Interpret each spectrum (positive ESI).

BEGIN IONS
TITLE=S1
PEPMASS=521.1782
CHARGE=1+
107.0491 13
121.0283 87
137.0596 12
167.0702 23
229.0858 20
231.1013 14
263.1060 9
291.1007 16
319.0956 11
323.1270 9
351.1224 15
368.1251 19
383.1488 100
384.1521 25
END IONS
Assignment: Likely formula C29H28O9 ([M+H]+, ion C29H29O9+). RT 3.4 min.
Assigned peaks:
  383.1488 C22H23O6+ loss of C7H6O3
  368.1251 C21H20O6+•
  351.1224 C21H19O5+ loss of C8H10O4
  323.1270 C20H19O4+ loss of C9H10O5
  319.0956 C20H15O4+
  291.1007 C19H15O3+
  263.1060 C18H15O2+
  231.1013 C14H15O3+
  229.0858 C14H13O3+
  167.0702 C9H11O3+
  121.0283 C7H5O2+
  107.0491 C7H7O+

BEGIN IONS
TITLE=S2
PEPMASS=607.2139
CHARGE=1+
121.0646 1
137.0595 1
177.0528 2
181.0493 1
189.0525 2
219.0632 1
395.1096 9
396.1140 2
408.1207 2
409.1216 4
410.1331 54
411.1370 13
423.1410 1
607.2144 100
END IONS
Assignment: Likely formula C31H36O11 ([M+Na]+, ion C31H36NaO11+). Class: Furanoid lignans. RT 3.5 min.
Ranked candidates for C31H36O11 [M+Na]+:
  buddlenol B, COc1cc(C(O)C(CO)Oc2c(OC)cc(C3Oc4c(OC)cc(C=CCO)cc4C3CO)cc2OC)ccc1O (25%)
  Hedyotol C, COc1cc(C(O)C(CO)Oc2c(OC)cc(C3OCC4C(c5ccc(O)c(OC)c5)OCC34)cc2OC)ccc1O (23%)
  not listed (52%)
Assigned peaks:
  607.2144 precursor
  410.1331 C21H23NaO7+•
  395.1096 C20H20NaO7+
  177.0528 C8H10NaO3+

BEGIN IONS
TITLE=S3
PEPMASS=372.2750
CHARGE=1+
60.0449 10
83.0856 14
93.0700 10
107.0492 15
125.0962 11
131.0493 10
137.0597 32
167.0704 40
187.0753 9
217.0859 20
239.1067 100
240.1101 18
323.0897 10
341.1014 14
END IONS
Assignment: Tentative composition C20H38NO5+. A better scan would help confirm this. RT 3.6 min.

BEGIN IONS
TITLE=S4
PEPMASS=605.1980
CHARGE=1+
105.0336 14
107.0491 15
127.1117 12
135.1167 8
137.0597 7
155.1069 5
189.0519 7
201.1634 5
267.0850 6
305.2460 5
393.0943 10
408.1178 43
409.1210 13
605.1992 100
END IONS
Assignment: Tentative composition C31H34NaO11+. RT 3.6 min.
Ranked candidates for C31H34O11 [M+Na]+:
  buddlenol A, COc1cc(C(O)C(CO)Oc2c(OC)cc(C3Oc4c(OC)cc(C=CC=O)cc4C3CO)cc2OC)ccc1O (34%)
  not listed (66%)
Assigned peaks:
  605.1992 precursor
  201.1634 C15H21+
  189.0519 C9H10NaO3+
  155.1069 C9H15O2+
  135.1167 C10H15+
  127.1117 C8H15O+
  107.0491 C7H7O+
  105.0336 C7H5O+

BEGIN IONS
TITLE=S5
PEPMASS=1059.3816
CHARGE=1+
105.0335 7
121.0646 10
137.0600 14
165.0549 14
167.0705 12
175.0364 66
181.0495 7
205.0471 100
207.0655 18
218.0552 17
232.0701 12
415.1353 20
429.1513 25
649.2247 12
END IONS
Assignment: Tentative composition C53H64NaO21+. RT 3.7 min.
Assigned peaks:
  429.1513 C21H26NaO8+
  232.0701 C11H13NaO4+•
  218.0552 C10H11NaO4+•
  207.0655 C11H11O4+
  205.0471 C9H10NaO4+
  181.0495 C9H9O4+
  175.0364 C8H8NaO3+
  167.0705 C9H11O3+
  165.0549 C9H9O3+
  105.0335 C7H5O+

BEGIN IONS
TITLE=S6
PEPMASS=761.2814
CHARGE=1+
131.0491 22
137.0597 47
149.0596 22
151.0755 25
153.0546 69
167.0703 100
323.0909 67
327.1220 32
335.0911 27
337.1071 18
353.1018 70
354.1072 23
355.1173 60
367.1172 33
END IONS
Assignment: Tentative composition C41H45O14+. RT 3.5 min.
Assigned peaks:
  367.1172 C21H19O6+
  355.1173 C20H19O6+
  353.1018 C20H17O6+
  337.1071 C20H17O5+
  335.0911 C20H15O5+
  327.1220 C19H19O5+
  323.0909 C19H15O5+
  167.0703 C9H11O3+
  153.0546 C8H9O3+
  151.0755 C9H11O2+
  149.0596 C9H9O2+
  131.0491 C9H7O+

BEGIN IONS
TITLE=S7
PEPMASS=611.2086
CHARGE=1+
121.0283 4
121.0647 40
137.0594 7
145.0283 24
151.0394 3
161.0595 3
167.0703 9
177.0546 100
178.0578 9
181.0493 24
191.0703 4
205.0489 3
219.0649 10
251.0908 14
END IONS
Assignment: Tentative composition C32H35O12+. This ion alone may not settle the call. RT 3.4 min.
Assigned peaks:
  251.0908 C13H15O5+
  219.0649 C12H11O4+
  181.0493 C9H9O4+
  177.0546 C10H9O3+
  167.0703 C9H11O3+
  145.0283 C9H5O2+

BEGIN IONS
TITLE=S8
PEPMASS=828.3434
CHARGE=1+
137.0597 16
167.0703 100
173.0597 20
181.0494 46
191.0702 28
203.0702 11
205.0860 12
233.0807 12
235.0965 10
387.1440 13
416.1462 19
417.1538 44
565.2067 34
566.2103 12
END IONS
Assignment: Tentatively COc1cc(C(O)C(CO)Oc2c(OC)cc(C3OCC4C(c5cc(OC)c(OC(CO)C(O)c6ccc(O)c(OC)c6)c(OC)c5)OCC34)cc2OC)ccc1O or a related isomer (C42H50O16, [M+NH4]+). RT 3.7 min.
Ranked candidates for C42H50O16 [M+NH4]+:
  COc1cc(C(O)C(CO)Oc2ccc(C(O)C(CO)Oc3c(OC)cc(C4OCC5C(c6cc(OC)c(O)c(OC)c6)OCC45)cc3OC)cc2OC)ccc1O (20%)
  COc1cc(C(O)C(CO)Oc2c(OC)cc(C3OCC4C(c5cc(OC)c(OC(CO)C(O)c6ccc(O)c(OC)c6)c(OC)c5)OCC34)cc2OC)ccc1O (7%)
  Phyllostadimer A, COc1cc(C(O)C2COC(c3cc(OC)c(O)c(OC)c3)C(C3COC(C(O)c4ccc(O)c(OC)c4)COC3c3cc(OC)c(O)c(OC)c3)CO2)ccc1O (3%)
  not listed (70%)
Assigned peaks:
  565.2067 C31H33O10+
  417.1538 C22H25O8+
  416.1462 C22H24O8+•
  387.1440 C21H23O7+
  235.0965 C13H15O4+
  233.0807 C13H13O4+
  205.0860 C12H13O3+
  203.0702 C12H11O3+
  191.0702 C11H11O3+
  181.0494 C9H9O4+
  173.0597 C11H9O2+
  167.0703 C9H11O3+

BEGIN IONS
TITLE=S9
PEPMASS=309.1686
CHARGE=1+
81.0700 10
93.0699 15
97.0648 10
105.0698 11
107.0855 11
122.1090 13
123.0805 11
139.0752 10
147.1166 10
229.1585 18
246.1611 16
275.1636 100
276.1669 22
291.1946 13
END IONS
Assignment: Tentative composition C17H25O5+. A better scan would help confirm this. RT 3.5 min.

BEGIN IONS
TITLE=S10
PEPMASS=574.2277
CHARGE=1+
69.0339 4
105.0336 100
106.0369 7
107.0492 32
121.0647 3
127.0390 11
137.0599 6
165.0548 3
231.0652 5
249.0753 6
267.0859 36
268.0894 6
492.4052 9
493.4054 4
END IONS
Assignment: Likely formula C29H32O11 ([M+NH4]+, ion C29H36NO11+). RT 3.6 min.
Assigned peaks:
  267.0859 C13H15O6+
  249.0753 C13H13O5+
  231.0652 C13H11O4+
  127.0390 C6H7O3+
  107.0492 C7H7O+
  105.0336 C7H5O+
  69.0339 C4H5O+

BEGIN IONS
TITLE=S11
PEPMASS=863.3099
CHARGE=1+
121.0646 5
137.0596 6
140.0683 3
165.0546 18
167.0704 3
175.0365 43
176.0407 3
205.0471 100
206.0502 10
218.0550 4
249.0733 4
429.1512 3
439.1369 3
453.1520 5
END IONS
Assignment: Tentative composition C43H52NaO17+. RT 3.5 min.
Ranked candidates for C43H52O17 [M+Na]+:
  COc1cc(C(O)C(CO)Oc2c(OC)cc(C(O)C(CO)Oc3c(OC)cc(C4OCC5C(c6cc(OC)c(O)c(OC)c6)OCC45)cc3OC)cc2OC)ccc1O (30%)
  5'-Methoxyhedyotisol A, COc1cc(C(O)C(CO)Oc2c(OC)cc(C3OCC4C(c5cc(OC)c(OC(CO)C(O)c6cc(OC)c(O)c(OC)c6)c(OC)c5)OCC34)cc2OC)ccc1O (23%)
  COc1ccc(C(O)C(CO)Oc2c(OC)cc(C3OCC4C(c5cc(OC)c(OC(CO)C(O)c6cc(OC)c(O)c(OC)c6)c(OC)c5)OCC34)cc2OC)cc1O (4%)
  not listed (43%)
Assigned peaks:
  205.0471 C9H10NaO4+
  175.0365 C8H8NaO3+
  165.0546 C9H9O3+

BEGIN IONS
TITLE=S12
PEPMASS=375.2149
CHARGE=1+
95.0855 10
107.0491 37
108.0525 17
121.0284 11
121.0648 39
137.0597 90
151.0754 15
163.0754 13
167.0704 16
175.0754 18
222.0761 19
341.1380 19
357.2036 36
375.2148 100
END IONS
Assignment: Tentative composition C22H31O5+. A better scan would help confirm this. RT 3.6 min.
Assigned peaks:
  375.2148 precursor
  175.0754 C11H11O2+
  167.0704 C9H11O3+
  163.0754 C10H11O2+
  151.0754 C9H11O2+
  121.0284 C7H5O2+
  107.0491 C7H7O+
  95.0855 C7H11+

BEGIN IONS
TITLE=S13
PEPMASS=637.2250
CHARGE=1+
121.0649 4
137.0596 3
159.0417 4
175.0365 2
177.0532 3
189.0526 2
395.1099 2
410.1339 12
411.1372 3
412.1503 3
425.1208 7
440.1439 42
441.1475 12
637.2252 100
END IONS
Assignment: Tentatively buddlenol C, COc1cc(C(O)C(CO)Oc2c(OC)cc(C3OCC4C(c5cc(OC)c(O)c(OC)c5)OCC34)cc2OC)ccc1O or a related isomer (C32H38O12, [M+Na]+). Class: Furanoid lignans. RT 3.4 min.
Ranked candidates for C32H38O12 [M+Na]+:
  buddlenol C, COc1cc(C(O)C(CO)Oc2c(OC)cc(C3OCC4C(c5cc(OC)c(O)c(OC)c5)OCC34)cc2OC)ccc1O (16%)
  COc1cc(C2OCC3C(c4cc(OC)c(OC(CO)C(O)c5cccc(O)c5OC)c(OC)c4)OCC23)cc(OC)c1O (7%)
  COc1cc(C(O)C(OC)Oc2c(OC)cc(C3OCC4C(c5cc(OC)c(O)c(OC)c5)OCC34)cc2OC)ccc1O (4%)
  not listed (73%)
Assigned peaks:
  637.2252 precursor
  189.0526 C9H10NaO3+
  177.0532 C8H10NaO3+
  175.0365 C8H8NaO3+
  159.0417 C8H8NaO2+

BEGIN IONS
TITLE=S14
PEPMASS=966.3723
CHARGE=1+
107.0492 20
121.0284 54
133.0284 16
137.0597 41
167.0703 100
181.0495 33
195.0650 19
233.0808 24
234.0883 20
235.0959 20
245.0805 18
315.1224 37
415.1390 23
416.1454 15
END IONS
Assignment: Tentative composition C49H60NO19+. RT 3.6 min.
Assigned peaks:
  416.1454 C32H18N+
  415.1390 C22H23O8+
  315.1224 C18H19O5+
  245.0805 C14H13O4+
  235.0959 C13H15O4+
  234.0883 C13H14O4+•
  233.0808 C13H13O4+
  195.0650 C10H11O4+
  181.0495 C9H9O4+
  167.0703 C9H11O3+
  133.0284 C8H5O2+
  121.0284 C7H5O2+
  107.0492 C7H7O+

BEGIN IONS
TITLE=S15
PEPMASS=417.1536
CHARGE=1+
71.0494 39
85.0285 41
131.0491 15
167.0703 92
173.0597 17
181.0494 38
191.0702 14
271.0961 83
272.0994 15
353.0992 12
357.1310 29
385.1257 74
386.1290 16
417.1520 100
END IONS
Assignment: Tentative composition C22H25O8+. A better scan would help confirm this. RT 3.3 min.
Assigned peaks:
  417.1520 precursor
  385.1257 C21H21O7+ loss of CH4O
  357.1310 C20H21O6+ loss of C2H4O2
  271.0961 C16H15O4+ loss of C6H10O4
  191.0702 C11H11O3+
  181.0494 C9H9O4+
  173.0597 C11H9O2+
  167.0703 C9H11O3+
  131.0491 C9H7O+
  85.0285 C4H5O2+
  71.0494 C4H7O+

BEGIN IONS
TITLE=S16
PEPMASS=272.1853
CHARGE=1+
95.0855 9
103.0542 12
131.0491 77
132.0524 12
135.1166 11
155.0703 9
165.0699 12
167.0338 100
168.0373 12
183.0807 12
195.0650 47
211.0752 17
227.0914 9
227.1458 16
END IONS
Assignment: Likely formula C14H22O4 ([M+NH4]+, ion C14H26NO4+). RT 3.3 min.

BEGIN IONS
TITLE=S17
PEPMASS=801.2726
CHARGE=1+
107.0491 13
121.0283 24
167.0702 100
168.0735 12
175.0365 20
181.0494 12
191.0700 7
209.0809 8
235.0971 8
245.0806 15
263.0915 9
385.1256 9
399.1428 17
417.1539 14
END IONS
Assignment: [M+Na]+ of C41H46O15; best candidate, uncertain: COc1cc(C(O)C(CO)Oc2ccc(C(O)C(CO)Oc3c(OC)cc(C4Oc5c(OC)cc(C=CC=O)cc5C4CO)cc3OC)cc2OC)ccc1O. A better scan would help confirm this. RT 3.5 min.
Ranked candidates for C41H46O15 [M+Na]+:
  COc1cc(C(O)C(CO)Oc2ccc(C(O)C(CO)Oc3c(OC)cc(C4Oc5c(OC)cc(C=CC=O)cc5C4CO)cc3OC)cc2OC)ccc1O (53%)
  not listed (47%)
Assigned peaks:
  263.0915 C14H15O5+
  245.0806 C14H13O4+
  235.0971 C13H15O4+
  209.0809 C11H13O4+
  191.0700 C11H11O3+
  181.0494 C9H9O4+
  175.0365 C8H8NaO3+
  167.0702 C9H11O3+
  121.0283 C7H5O2+
  107.0491 C7H7O+

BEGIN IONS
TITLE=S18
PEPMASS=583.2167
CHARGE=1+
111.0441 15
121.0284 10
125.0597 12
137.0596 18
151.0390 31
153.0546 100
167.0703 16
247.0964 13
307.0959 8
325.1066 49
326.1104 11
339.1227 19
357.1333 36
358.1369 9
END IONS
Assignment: Tentative composition C31H35O11+. RT 3.4 min.
Assigned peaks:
  357.1333 C20H21O6+
  339.1227 C20H19O5+
  325.1066 C19H17O5+
  307.0959 C19H15O4+
  247.0964 C14H15O4+
  167.0703 C9H11O3+
  153.0546 C8H9O3+
  151.0390 C8H7O3+
  125.0597 C7H9O2+
  121.0284 C7H5O2+
  111.0441 C6H7O2+

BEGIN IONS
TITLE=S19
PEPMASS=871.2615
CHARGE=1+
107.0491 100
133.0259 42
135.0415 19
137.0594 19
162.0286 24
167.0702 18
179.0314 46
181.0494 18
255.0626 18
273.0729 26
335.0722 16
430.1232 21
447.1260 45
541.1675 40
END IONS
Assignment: Tentative composition C40H48NaO20+. RT 3.4 min.
Assigned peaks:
  273.0729 C13H14NaO5+
  255.0626 C13H12NaO4+
  181.0494 C9H9O4+
  179.0314 C7H8NaO4+
  167.0702 C9H11O3+
  162.0286 C7H7NaO3+•
  135.0415 C6H8NaO2+
  133.0259 C6H6NaO2+
  107.0491 C7H7O+

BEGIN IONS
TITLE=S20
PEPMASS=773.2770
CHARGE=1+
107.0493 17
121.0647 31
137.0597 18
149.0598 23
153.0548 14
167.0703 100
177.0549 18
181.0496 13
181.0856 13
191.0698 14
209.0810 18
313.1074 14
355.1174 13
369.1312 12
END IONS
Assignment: Tentative composition C42H45O14+. RT 3.6 min.
Assigned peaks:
  369.1312 C21H21O6+
  355.1174 C20H19O6+
  313.1074 C18H17O5+
  209.0810 C11H13O4+
  191.0698 C11H11O3+
  181.0856 C10H13O3+
  181.0496 C9H9O4+
  177.0549 C10H9O3+
  167.0703 C9H11O3+
  153.0548 C8H9O3+
  149.0598 C9H9O2+
  107.0493 C7H7O+

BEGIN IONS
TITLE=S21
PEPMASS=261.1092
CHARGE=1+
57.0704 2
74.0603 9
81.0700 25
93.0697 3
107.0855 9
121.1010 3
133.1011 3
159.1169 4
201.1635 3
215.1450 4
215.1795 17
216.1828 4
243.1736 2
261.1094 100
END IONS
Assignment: Tentative composition C13H18NaO4+. RT 3.7 min.
Assigned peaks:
  261.1094 precursor
  159.1169 C12H15+ loss of CH3NaO4
  133.1011 C10H13+ loss of C3H5NaO4
  121.1010 C9H13+ loss of C4H5NaO4
  107.0855 C8H11+ loss of C5H7NaO4
  93.0697 C7H9+ loss of C6H9NaO4
  81.0700 C6H9+ loss of C7H9NaO4
  57.0704 C4H9+

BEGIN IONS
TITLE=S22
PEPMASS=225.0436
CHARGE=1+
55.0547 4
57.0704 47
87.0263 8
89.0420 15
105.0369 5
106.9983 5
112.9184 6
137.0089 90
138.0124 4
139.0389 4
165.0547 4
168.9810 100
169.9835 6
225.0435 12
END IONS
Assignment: Tentative composition C8H17OS3+. RT 3.4 min.
Ranked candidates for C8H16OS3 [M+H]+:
  CC1(C)CS(=O)CC(C)(C)SS1 (in silico) (8%)
  Foetisulfide A, CCC(C)SSCC=C[S+](C)[O-] (5%)
  CC1(C)CS(=O)C(C)(C)CSS1 (in silico) (4%)
  CC1(C)CSSCC(C)(C)S1=O (in silico) (3%)
  not listed (80%)
Assigned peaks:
  225.0435 precursor
  168.9810 C4H9OS3+ loss of C4H8
  137.0089 C4H9OS2+ loss of C4H8S
  106.9983 C3H7S2+ loss of C5H10OS
  105.0369 C4H9OS+ loss of C4H8S2
  89.0420 C4H9S+ loss of C4H8OS2
  87.0263 C4H7S+ loss of C4H10OS2
  57.0704 C4H9+ loss of C4H8OS3
  55.0547 C4H7+ loss of C4H10OS3

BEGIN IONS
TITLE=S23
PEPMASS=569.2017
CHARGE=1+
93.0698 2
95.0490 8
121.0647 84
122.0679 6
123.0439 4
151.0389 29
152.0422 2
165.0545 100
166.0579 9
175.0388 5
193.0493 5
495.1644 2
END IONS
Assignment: Tentative composition C30H33O11+. RT 3.5 min.
Assigned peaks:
  193.0493 C10H9O4+
  175.0388 C10H7O3+
  165.0545 C9H9O3+
  151.0389 C8H7O3+
  95.0490 C6H7O+

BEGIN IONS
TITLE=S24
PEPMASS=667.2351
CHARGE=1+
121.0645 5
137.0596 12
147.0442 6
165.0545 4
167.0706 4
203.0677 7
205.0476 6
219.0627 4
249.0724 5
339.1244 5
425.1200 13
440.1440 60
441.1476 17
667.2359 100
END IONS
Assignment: Tentatively COc1cc(C(O)C(CO)Oc2c(OC)cc(C3OCC4C(c5cc(OC)c(O)c(OC)c5)OCC34)cc2OC)cc(OC)c1O or a related isomer (C33H40O13, [M+Na]+). Class: Furanoid lignans. RT 3.4 min.
Ranked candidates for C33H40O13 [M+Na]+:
  COc1cc(C(O)C(CO)Oc2c(OC)cc(C3OCC4C(c5cc(OC)c(O)c(OC)c5)OCC34)cc2OC)cc(OC)c1O (32%)
  COc1cc(C2OCC3C(c4cc(OC)c(OC(CO)C(O)c5ccc(OC)c(O)c5OC)c(OC)c4)OCC23)cc(OC)c1O (21%)
  not listed (47%)
Assigned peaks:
  667.2359 precursor
  425.1200 C21H22NaO8+
  249.0724 C11H14NaO5+
  219.0627 C10H12NaO4+
  205.0476 C9H10NaO4+
  203.0677 C10H12NaO3+
  167.0706 C9H11O3+
  165.0545 C9H9O3+
  147.0442 C9H7O2+

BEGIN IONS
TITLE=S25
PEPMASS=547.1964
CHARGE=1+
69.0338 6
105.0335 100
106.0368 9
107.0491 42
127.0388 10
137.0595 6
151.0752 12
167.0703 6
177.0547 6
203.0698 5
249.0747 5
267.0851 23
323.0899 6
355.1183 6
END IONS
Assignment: Low-mass fragments fit 69.0338 C4H5O+. Formula candidates: C31H31O9+, score 0.31. RT 3.5 min.

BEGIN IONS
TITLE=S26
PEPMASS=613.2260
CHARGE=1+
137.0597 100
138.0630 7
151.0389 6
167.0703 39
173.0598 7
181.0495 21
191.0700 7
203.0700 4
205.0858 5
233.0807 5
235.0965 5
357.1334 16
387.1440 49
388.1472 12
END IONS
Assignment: Likely formula C32H36O12 ([M+H]+, ion C32H37O12+). Class: Furanoid lignans. RT 3.6 min.
Assigned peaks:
  387.1440 C21H23O7+
  357.1334 C20H21O6+
  235.0965 C13H15O4+
  233.0807 C13H13O4+
  205.0858 C12H13O3+
  203.0700 C12H11O3+
  191.0700 C11H11O3+
  181.0495 C9H9O4+
  173.0598 C11H9O2+
  167.0703 C9H11O3+
  151.0389 C8H7O3+

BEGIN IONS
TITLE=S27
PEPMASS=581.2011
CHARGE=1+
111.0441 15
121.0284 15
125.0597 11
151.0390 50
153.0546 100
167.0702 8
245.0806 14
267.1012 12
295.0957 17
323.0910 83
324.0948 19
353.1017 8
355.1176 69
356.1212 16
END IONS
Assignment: Tentative composition C31H33O11+. RT 3.7 min.
Assigned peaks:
  355.1176 C20H19O6+
  353.1017 C20H17O6+
  323.0910 C19H15O5+
  295.0957 C18H15O4+
  267.1012 C17H15O3+
  245.0806 C14H13O4+
  167.0702 C9H11O3+
  153.0546 C8H9O3+
  151.0390 C8H7O3+
  125.0597 C7H9O2+
  121.0284 C7H5O2+
  111.0441 C6H7O2+

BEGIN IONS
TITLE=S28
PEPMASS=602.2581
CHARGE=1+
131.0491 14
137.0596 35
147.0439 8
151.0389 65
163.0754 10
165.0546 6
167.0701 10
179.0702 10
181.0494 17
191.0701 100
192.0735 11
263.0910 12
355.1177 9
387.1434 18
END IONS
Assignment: Tentatively COc1ccc(C2OCC3C(c4cc(OC)c(OC(CO)C(O)c5ccc(O)c(OC)c5)c(OC)c4)OCC23)cc1O or a related isomer (C31H36O11, [M+NH4]+). Class: Furanoid lignans. RT 3.5 min.
Assigned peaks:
  387.1434 C21H23O7+
  355.1177 C20H19O6+
  263.0910 C14H15O5+
  191.0701 C11H11O3+
  181.0494 C9H9O4+
  179.0702 C10H11O3+
  167.0701 C9H11O3+
  165.0546 C9H9O3+
  163.0754 C10H11O2+
  151.0389 C8H7O3+
  147.0439 C9H7O2+
  131.0491 C9H7O+

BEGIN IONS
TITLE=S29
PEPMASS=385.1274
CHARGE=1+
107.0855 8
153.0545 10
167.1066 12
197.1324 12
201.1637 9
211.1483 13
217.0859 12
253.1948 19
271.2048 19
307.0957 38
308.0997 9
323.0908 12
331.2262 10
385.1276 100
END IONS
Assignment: Composition C21H21O7+; not identified further. A better scan would help confirm this. RT 3.7 min.
Assigned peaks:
  385.1276 precursor
  323.0908 C19H15O5+ loss of C2H6O2
  307.0957 C19H15O4+ loss of C2H6O3
  217.0859 C13H13O3+ loss of C8H8O4
  197.1324 C15H17+ loss of C6H4O7
  167.1066 C10H15O2+
  153.0545 C8H9O3+
  107.0855 C8H11+

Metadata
Species: Mus musculus
Acquired on: Q Exactive
Study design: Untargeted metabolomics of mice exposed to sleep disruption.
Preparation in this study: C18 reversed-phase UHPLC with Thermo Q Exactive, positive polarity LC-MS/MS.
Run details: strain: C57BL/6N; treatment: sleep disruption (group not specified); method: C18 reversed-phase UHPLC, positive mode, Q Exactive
Title: ONR MouseStudy
MassIVE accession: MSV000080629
